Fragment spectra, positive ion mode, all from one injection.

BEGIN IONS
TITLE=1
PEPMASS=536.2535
119.0852 239 C9H11+
127.0386 145 C6H7O3+
143.0847 117 C11H11+
145.1013 173 C11H13+
157.1011 443 C12H13+
159.1159 433 C12H15+
160.0415 136
161.1331 153 C12H17+
171.1176 108 C13H15+
173.1332 179 C13H17+
175.1101 111
177.1285 214
197.1315 161 C15H17+
199.1481 999 C15H19+
200.1502 131
201.1638 537 C15H21+
217.1594 601 C15H21O+
218.1604 179
219.1765 108
231.1193 209 C15H19S+
233.1363 475 C15H21S+
235.1705 147
249.1310 185 C15H21OS+
320.1688 545
321.1708 143
338.1781 319 C18H28NO3S+
340.1950 150 C18H30NO3S+
518.2457 212
END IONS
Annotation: Tentative composition C24H42NO10S+. Confidence 0.55. Retention time: 2.9 min.

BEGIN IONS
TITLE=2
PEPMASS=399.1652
85.0255 52
135.0835 102
161.0933 96
163.0392 70 C9H7O3+
163.0772 75
177.0527 118
177.0930 112
179.1043 59
191.1066 62 C12H15O2+
219.1041 207
237.1122 999 C13H17O4+
238.1161 121
END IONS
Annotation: Ion C19H27O9+, likely [M+H]+ of C19H26O9; structure open. This scan alone may not settle the call. Confidence 0.83. Retention time: 2.8 min.

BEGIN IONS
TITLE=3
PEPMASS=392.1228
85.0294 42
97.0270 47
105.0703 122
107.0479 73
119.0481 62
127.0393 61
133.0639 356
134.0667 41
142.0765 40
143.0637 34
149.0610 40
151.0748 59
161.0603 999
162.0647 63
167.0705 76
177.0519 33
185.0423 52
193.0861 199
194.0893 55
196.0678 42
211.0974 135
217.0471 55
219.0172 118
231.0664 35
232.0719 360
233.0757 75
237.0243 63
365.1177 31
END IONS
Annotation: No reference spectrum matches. No confident formula. By mass alone: 167.0705 C9H11O3+, 127.0393 C6H7O3+, 105.0703 C8H9+. Retention time: 2.7 min.

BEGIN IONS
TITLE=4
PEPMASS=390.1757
105.0683 108
117.0334 86 C8H5O+
119.0509 41
127.0401 44
128.0405 42
133.0649 354 C9H9O+
134.0341 37
134.0657 37
143.0583 82
145.0279 462 C9H5O2+
146.0317 210
147.0407 39
149.0593 123 C9H9O2+
151.0746 58 C9H11O2+
161.0593 999 C10H9O2+
162.0622 154
167.0634 37
168.0723 46
177.0542 790 C10H9O3+
178.0573 507
179.0637 128
193.0864 303 C11H13O3+
194.0844 75
196.0774 56
211.0969 141 C11H15O4+
219.0205 71
232.0707 37
237.0330 45
END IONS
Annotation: [M+NH4]+ of C17H24O9; probably Syringin, COc1cc(C=CCO)cc(OC)c1OC1OC(CO)C(O)C(O)C1O or a near isomer. Confidence 0.89. Retention time: 2.7 min.
Possible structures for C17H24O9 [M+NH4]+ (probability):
  Syringin, COc1cc(C=CCO)cc(OC)c1OC1OC(CO)C(O)C(O)C1O (28%)
  COc1cc(C=CCO)cc(CO)c1OC1OC(CO)C(O)C(O)C1O (10%)
  COc1ccc(C=CCO)c(OC)c1OC1OC(CO)C(O)C(O)C1O (5%)
  C=CC(O)c1cc(OC)c(OC2OC(CO)C(O)C(O)C2O)c(OC)c1 (4%)
  other (53%)

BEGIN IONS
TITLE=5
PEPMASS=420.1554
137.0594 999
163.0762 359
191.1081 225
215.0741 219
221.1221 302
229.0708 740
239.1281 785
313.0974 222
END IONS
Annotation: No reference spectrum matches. Tentative formulas, best first: C20H26ClF3NO3+ 0.73. Top candidate: [M+H]+ of C20H25ClF3NO3. If C20H26ClF3NO3+: assigned ions: 313.0974 C17H17ClF3+, 191.1081 C9H16FO3+, 137.0594 C8H9O2+. Retention time: 2.2 min.

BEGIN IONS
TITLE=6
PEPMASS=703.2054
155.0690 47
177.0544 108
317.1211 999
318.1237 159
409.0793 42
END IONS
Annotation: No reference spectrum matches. No confident formula. Retention time: 1.9 min.

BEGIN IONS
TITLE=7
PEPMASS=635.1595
127.0404 21
135.1183 24
153.0189 22 C7H5O4+
219.0183 28
259.0628 35
305.0708 28 C8H17O12+
327.0503 51 C17H11O7+
331.0993 133 C12H20NaO9+
332.1032 22
483.1093 25 C19H24NaO13+
489.1103 21
635.1578 999 C27H32NaO16+ precursor
END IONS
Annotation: Ion C27H32NaO16+, likely [M+Na]+ of C27H32O16; structure open. Confidence 0.75. Retention time: 2.8 min.

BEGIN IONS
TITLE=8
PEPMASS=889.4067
247.1327 173 C15H19O3+
265.1437 999 C15H21O4+
266.1469 178
END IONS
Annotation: Tentative composition C42H65O20+. Confidence 0.68. Retention time: 2.0 min.

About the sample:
Source given for the study: food metagenome
MS platform: maXis
Method: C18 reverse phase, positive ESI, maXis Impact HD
Extract: ethanol-water
Material: food
Dataset: GFOP - Food - Plate1-26;28
